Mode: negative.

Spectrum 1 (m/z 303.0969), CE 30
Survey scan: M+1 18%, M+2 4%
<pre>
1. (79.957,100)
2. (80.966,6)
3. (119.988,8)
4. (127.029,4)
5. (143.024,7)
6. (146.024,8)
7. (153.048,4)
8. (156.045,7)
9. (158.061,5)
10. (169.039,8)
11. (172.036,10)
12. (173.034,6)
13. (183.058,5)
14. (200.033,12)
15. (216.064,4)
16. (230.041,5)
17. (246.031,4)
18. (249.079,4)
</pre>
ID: Best ion formula, uncertain: C15H15N2O5-. A better scan would help confirm this. Elutes at 0.5 min.

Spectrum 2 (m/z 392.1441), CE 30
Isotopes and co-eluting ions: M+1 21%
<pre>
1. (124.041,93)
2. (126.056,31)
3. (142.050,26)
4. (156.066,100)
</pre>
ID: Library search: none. Candidate ion formulas, none certain: C18H22N3O7- (score 0.67, explains 100%). If right, neutral C18H23N3O7, [M-H]-. If C18H22N3O7-: main product ions: 156.066 C7H10NO3-, 142.050 C6H8NO3-, 126.056 C6H8NO2-, 124.041 C6H6NO2-. Elutes at 0.5 min.

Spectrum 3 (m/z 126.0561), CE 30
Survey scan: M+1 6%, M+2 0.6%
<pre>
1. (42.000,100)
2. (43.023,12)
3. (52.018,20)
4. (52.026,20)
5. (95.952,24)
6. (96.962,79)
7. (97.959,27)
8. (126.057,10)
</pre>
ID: Composition C6H8NO2-; not identified further. A better scan would help confirm this. Much of the strong signal is not assigned to this ion. Elutes at 0.5 min.

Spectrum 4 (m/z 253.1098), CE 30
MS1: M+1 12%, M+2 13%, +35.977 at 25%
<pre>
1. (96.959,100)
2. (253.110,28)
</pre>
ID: Best ion formula, uncertain: C10H21O5S-. Another ion of the same compound would help confirm this. Estimated probability 0.64. Elutes at 0.5 min.
Annotated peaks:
96.959 = HO4S-
253.110 = precursor

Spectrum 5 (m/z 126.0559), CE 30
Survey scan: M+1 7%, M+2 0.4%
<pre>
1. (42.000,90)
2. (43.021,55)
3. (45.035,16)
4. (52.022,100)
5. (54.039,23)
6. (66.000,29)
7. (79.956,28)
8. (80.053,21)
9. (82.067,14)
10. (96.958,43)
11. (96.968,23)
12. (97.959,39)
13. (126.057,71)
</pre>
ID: Composition C6H8NO2-; not identified further. A better scan would help confirm this. Much of the strong signal is not assigned to this ion. Elutes at 0.6 min.

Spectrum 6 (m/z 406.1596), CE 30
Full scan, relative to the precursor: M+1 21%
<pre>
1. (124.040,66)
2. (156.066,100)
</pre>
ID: Best ion formula, uncertain: C19H24N3O7-. Estimated probability 0.54. Elutes at 0.5 min.
Annotated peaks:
124.040 = C6H6NO2-
156.066 = C7H10NO3-

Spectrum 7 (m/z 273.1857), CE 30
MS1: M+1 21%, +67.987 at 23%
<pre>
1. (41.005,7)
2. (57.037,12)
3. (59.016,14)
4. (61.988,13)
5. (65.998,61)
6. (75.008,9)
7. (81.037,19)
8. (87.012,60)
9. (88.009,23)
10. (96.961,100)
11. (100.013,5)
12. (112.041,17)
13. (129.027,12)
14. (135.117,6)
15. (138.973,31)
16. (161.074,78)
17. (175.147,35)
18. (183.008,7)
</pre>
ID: Best ion formula, uncertain: C18H25O2-. Another ion of the same compound would help confirm this. Much of the strong signal is not assigned to this ion. Elutes at 0.6 min.

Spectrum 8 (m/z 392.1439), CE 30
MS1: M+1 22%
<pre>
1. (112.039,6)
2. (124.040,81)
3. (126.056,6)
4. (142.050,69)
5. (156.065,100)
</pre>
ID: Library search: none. Candidate ion formulas, none certain: C18H22N3O7- (score 0.60, explains 97%). If right, neutral C18H23N3O7, [M-H]-. If C18H22N3O7-: assigned ions: 156.065 C7H10NO3-, 142.050 C6H8NO3-, 126.056 C6H8NO2-, 124.040 C6H6NO2-, 112.039 C5H6NO2-. Elutes at 0.5 min.

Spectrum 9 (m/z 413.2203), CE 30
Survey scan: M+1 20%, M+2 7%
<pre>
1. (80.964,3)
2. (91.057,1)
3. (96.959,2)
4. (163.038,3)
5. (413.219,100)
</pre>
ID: Best ion formula, uncertain: C18H37O8S-. Another ion of the same compound would help confirm this. Estimated probability 0.58. Elutes at 0.5 min.
Annotated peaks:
80.964 = HO3S-
96.959 = HO4S-
163.038 = C9H7O3-
413.219 = precursor

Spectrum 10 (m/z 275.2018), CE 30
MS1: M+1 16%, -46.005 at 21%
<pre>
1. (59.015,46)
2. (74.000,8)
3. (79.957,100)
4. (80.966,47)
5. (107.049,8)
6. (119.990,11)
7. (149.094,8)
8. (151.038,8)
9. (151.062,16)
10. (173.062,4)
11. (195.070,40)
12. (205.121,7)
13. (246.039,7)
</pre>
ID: Best ion formula, uncertain: C16H28NaO2-. Another ion of the same compound would help confirm this. Much of the strong signal is not assigned to this ion. Elutes at 0.6 min.

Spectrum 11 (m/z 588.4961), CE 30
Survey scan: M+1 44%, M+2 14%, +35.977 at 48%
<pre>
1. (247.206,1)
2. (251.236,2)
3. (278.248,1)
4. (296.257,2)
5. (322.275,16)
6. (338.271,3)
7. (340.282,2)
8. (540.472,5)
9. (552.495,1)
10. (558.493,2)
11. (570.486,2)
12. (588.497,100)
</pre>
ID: Best ion formula, uncertain: C37H66NO4-. Estimated probability 0.87. Elutes at 0.6 min.
Annotated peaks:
247.206 = C17H27O-
251.236 = C17H31O-
278.248 = C18H32NO-
296.257 = C18H34NO2-
322.275 = C20H36NO2-
338.271 = C20H36NO3-
340.282 = C20H38NO3-
540.472 = C36H62NO2-
558.493 = C36H64NO3-
570.486 = C37H64NO3-
588.497 = precursor

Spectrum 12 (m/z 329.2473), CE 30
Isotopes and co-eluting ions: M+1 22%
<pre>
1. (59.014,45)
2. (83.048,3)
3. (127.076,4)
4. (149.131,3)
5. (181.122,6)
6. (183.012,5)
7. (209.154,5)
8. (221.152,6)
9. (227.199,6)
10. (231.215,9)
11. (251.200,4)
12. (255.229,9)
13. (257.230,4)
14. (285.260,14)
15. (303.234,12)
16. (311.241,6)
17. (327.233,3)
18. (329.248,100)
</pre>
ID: Ion C22H33O2-, likely [M-H]- of C22H34O2; structure open. Estimated probability 0.89. Elutes at 0.6 min.
Annotated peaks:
59.014 = C2H3O2-
127.076 = C7H11O2-
181.122 = C11H17O2-
209.154 = C13H21O2-
221.152 = C14H21O2-
227.199 = C14H27O2-
251.200 = C16H27O2-
257.230 = C19H29-
285.260 = C21H33-
303.234 = C20H31O2-
329.248 = precursor

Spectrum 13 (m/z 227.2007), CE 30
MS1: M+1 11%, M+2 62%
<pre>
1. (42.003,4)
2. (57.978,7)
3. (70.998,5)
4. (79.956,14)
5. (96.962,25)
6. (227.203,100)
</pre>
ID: Best ion formula, uncertain: C14H27O2-. Elutes at 0.6 min.

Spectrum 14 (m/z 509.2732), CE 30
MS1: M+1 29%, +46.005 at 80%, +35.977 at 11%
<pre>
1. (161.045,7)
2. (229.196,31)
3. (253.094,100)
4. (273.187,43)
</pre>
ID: Likely the lipid MGMG 18:5 (C27H42O9, [M-H]-). Estimated probability 0.80. Elutes at 0.7 min.
Annotated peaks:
161.045 = C6H9O5-
229.196 = C17H25-
253.094 = C9H17O8-
273.187 = C18H25O2-

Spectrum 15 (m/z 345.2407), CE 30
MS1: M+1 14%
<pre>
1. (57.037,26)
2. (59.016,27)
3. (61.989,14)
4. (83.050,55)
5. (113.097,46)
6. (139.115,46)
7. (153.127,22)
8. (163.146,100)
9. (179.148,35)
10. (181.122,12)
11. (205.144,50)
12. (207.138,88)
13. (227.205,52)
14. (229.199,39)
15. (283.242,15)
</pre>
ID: Best ion formula, uncertain: C22H33O3-. A better scan would help confirm this. Elutes at 0.7 min.

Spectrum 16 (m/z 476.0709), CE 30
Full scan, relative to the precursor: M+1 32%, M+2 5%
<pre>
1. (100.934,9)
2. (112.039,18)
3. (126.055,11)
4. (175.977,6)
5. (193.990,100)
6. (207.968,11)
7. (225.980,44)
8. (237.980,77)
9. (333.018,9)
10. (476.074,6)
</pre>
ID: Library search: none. Candidate ion formulas, none certain: C14H22NO15S- (score 0.46, explains 91%). Elutes at 0.6 min.

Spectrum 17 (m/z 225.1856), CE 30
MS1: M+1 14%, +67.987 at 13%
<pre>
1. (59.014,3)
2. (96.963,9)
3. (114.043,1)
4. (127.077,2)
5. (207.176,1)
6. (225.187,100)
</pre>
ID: Best ion formula, uncertain: C14H25O2-. Elutes at 0.6 min.

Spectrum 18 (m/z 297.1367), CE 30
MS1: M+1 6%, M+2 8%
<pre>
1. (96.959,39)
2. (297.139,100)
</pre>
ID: Ion C12H25O6S-, likely [M-H]- of C12H26O6S; structure open. Class: Organic sulfuric acids and derivatives. A better scan would help confirm this. Estimated probability 0.85. Elutes at 0.6 min.
Annotated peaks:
96.959 = HO4S-
297.139 = precursor

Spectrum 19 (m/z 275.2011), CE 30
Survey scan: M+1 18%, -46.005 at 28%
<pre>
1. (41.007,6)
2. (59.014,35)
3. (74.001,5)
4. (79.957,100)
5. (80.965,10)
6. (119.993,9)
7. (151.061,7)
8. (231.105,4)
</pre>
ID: Best ion formula, uncertain: C16H28NaO2-. Another ion of the same compound would help confirm this. Elutes at 0.6 min.

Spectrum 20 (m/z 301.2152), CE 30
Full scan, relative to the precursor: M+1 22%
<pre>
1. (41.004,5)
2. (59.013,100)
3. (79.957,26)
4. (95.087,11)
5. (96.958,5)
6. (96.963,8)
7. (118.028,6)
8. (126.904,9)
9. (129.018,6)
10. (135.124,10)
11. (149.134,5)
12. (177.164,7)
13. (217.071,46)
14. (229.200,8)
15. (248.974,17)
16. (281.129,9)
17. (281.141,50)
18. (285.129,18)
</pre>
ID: Composition C20H29O2-; not identified further. A better scan would help confirm this. Elutes at 0.5 min.

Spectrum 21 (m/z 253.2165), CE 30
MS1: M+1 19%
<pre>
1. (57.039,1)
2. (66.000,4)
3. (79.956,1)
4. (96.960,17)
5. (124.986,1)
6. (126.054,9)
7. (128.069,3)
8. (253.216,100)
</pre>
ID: Composition C16H29O2-; not identified further. A better scan would help confirm this. Elutes at 0.6 min.

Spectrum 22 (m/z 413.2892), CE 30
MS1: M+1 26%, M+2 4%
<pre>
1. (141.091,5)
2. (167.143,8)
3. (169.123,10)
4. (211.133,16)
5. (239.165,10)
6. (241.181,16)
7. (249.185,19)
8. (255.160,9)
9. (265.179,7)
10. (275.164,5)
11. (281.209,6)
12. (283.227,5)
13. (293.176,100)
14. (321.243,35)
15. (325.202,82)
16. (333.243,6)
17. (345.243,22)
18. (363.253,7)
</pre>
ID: Best ion formula, uncertain: C23H41O6-. Estimated probability 0.59. Elutes at 0.6 min.
Annotated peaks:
141.091 = C8H13O2-
167.143 = C11H19O-
169.123 = C10H17O2-
211.133 = C12H19O3-
239.165 = C14H23O3-
241.181 = C14H25O3-
249.185 = C16H25O2-
255.160 = C14H23O4-
265.179 = C16H25O3-
281.209 = C17H29O3-
283.227 = C17H31O3-
321.243 = C20H33O3-
325.202 = C18H29O5-
333.243 = C21H33O3-
345.243 = C22H33O3-
363.253 = C22H35O4-

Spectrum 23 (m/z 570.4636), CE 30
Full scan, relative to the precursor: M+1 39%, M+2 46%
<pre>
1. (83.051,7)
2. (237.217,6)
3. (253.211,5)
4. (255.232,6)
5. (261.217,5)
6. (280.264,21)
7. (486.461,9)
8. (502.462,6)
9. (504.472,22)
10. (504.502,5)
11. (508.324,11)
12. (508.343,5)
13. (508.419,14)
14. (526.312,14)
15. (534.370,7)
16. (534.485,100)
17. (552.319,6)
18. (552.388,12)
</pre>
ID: A weak lead: Cer 34:2;O2, C34H65NO3, [M+Cl]-. Another ion of the same compound would help confirm this. Estimated probability 0.61. Elutes at 0.6 min.
Annotated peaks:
83.051 = C5H7O-
255.232 = C16H31O2-
280.264 = C18H34NO-
502.462 = C33H60NO2-
504.472 = C33H62NO2-
534.485 = C34H64NO3-

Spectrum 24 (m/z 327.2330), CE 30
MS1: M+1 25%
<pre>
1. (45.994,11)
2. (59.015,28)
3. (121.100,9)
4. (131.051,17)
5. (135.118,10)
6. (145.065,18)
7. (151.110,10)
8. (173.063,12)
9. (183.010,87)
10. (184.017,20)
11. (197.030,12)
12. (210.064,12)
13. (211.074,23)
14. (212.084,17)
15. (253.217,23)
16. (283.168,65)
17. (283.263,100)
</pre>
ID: Composition C22H31O2-; not identified further. A better scan would help confirm this. Elutes at 0.6 min.

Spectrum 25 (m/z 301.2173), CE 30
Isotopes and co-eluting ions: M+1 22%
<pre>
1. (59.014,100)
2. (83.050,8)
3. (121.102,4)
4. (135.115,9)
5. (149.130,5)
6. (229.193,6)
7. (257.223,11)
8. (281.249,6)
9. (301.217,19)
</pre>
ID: A weak lead: FA 20:5, C20H30O2, [M-H]-. Estimated probability 0.57. Elutes at 0.6 min.
Annotated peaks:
59.014 = C2H3O2-
83.050 = C5H7O-
121.102 = C9H13-
301.217 = precursor

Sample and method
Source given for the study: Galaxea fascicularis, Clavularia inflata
Acquired on: ABI Sciex 6600 TripleTOF
Study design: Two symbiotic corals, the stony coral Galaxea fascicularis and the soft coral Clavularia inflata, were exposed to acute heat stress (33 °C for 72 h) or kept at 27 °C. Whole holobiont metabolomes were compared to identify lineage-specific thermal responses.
Time: 72 h
Treatment: heat stress (33 °C)
Method: HILIC, negative mode
Material: whole coral holobiont
Data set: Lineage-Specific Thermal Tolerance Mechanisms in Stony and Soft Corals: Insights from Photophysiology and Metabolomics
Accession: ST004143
